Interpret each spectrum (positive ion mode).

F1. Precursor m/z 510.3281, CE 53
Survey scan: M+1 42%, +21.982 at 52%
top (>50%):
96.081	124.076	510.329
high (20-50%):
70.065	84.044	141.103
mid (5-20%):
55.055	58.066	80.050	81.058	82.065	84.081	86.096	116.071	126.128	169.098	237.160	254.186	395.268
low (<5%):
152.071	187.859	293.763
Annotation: By mass alone: 141.103 C7H13N2O+, 124.076 C7H10NO+, 96.081 C6H10N+. Candidate ion formulas, none certain: C25H44N5O6+ 0.16. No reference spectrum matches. tR 2.7 min.

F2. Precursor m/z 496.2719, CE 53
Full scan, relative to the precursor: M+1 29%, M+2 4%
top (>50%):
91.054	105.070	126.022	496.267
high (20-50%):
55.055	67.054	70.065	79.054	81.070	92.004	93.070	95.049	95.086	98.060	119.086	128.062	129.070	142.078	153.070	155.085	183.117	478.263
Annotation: Precursor loses H2O to 478.263. Candidate ion formulas, none certain: C26H42NO6S+ 0.79. If C26H42NO6S+: fragments: 126.022 C2H8NO3S+, 91.054 C7H7+. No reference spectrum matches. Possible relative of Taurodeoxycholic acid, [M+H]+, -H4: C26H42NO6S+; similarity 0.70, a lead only. tR 3.0 min.

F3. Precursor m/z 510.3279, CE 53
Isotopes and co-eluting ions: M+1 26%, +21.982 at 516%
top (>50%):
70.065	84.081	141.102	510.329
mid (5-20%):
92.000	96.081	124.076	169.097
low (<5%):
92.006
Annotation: By mass alone: 141.102 C7H13N2O+, 84.081 C5H10N+, 70.065 C4H8N+. Formula: undetermined. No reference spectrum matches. tR 3.2 min.

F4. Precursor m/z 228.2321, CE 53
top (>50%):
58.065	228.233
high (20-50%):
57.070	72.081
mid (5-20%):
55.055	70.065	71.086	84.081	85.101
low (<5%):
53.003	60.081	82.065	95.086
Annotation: Likely formula C14H29NO ([M+H]+, ion C14H30NO+). (p = 0.83) The spectrum may be mixed. tR 3.7 min.

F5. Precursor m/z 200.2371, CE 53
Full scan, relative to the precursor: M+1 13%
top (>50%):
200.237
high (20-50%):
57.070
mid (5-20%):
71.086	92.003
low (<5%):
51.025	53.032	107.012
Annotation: Composition C13H30N+; not identified further. Class: Organonitrogen compounds. A better scan would help confirm this. (p = 0.97). tR 3.7 min.

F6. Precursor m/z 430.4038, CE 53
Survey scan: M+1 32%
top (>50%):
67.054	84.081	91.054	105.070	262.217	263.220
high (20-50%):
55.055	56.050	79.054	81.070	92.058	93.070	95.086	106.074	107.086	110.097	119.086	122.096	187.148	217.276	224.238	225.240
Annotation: By mass alone: 91.054 C7H7+, 84.081 C5H10N+, 67.054 C5H7+. Formula: undetermined. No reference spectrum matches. tR 3.8 min.

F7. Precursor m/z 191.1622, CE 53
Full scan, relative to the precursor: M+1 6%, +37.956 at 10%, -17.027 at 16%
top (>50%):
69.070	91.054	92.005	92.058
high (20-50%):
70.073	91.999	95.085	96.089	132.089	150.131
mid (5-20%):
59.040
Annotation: Precursor loses C3H9N to 132.089. Composition C13H20N+; not identified further. The selected precursor is its M+1 isotope peak. tR 4.1 min.

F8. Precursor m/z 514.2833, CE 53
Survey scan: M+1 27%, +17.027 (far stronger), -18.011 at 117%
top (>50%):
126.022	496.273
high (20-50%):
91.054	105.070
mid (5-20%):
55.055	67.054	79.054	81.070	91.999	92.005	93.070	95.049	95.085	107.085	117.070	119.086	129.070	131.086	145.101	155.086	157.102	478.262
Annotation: Precursor loses H2O to 496.273. Best ion formula, uncertain: C26H44NO7S+. Class: Steroids and steroid derivatives. (p = 0.76). tR 4.3 min.

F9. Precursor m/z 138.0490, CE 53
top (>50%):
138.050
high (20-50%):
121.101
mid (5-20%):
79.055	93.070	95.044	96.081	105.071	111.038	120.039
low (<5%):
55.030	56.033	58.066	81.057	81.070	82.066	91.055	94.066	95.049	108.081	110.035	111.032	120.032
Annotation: Precursor loses H2O to 120.039, HCN to 111.038. Composition C5H5N4O+; not identified further. The selected precursor is its M+1 isotope peak. The spectrum may be mixed. tR 4.4 min.

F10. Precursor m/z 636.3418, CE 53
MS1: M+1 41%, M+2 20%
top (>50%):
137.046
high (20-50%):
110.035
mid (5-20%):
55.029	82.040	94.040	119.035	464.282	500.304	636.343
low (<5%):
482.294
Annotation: By mass alone: 137.046 C5H5N4O+, 119.035 C5H3N4+, 110.035 C4H4N3O+. Formula: undetermined. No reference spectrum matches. tR 4.5 min.

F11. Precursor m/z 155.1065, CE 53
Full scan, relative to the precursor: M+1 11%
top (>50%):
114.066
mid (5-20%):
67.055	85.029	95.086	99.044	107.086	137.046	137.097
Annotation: Precursor loses H2O to 137.097, C4H8 to 99.044, C2H4O2 to 95.086. Assigned ions: 137.097 C9H13O+, 99.044 C5H7O2+, 95.086 C7H11+, 85.029 C4H5O2+. Likely formula C9H14O2 ([M+H]+, ion C9H15O2+). tR 4.5 min.

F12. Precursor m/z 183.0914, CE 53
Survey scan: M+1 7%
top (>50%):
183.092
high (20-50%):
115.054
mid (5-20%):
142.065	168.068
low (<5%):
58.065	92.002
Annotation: [M+H]+ of C12H10N2; best candidate, uncertain: Harman, Cc1nccc2c1[nH]c1ccccc12. (p = 0.64). tR 4.7 min.
Candidates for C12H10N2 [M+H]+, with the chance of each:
  Harman, Cc1nccc2c1[nH]c1ccccc12: 64%
  something else: 36%

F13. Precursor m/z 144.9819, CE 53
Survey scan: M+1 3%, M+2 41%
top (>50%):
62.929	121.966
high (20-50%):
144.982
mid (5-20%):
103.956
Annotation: Reads as inorganic or metal-containing ion. (p = 0.80). tR 4.7 min.

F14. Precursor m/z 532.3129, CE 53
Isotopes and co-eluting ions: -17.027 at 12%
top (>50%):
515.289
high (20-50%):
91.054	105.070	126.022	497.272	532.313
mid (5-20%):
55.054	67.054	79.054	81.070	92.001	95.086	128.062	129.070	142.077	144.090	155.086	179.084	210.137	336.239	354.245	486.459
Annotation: By mass alone: 105.070 C8H9+, 91.054 C7H7+, 67.054 C5H7+. Formula: undetermined. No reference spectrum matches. tR 4.8 min.

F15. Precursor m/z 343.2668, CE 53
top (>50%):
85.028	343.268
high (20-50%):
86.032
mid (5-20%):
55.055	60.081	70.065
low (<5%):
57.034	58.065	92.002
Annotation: Best ion formula, uncertain: C19H36NO4+. The selected precursor is its M+1 isotope peak. (p = 0.77). tR 5.5 min.

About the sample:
Sample origin: Mus musculus
Instrument: Thermo Q Exactive Orbitrap
Run details: material: duodenum intestinal content; time: 4 h after injection; treatment: vehicle (saline); sample source: Intestinal content; chromatography: HILIC; Merck SeQuant ZIC-HILIC (150 x 2.1 mm, 5 µm); treatment group: Vehicle
Dataset: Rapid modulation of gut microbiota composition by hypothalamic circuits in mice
